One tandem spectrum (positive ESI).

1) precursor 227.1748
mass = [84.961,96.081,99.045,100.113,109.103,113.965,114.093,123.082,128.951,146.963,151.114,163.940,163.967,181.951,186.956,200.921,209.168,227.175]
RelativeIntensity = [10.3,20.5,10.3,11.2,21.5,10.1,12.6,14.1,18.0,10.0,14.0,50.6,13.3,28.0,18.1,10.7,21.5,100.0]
Ion formula probably C12H23N2O2+. A better scan would help confirm this. Retention time: 8.1 min.

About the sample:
Source given for the study: Bike
Mass spectrometer: Q Exactive
Preparation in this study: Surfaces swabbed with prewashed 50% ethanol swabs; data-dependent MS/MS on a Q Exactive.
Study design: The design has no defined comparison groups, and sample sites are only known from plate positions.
Extract: 50% ethanol swab
Material: swab of bike, helmet or lock surface
Setting: bike and helmet surfaces
Study: Wide MS Course Human Habitat Group 1
Repository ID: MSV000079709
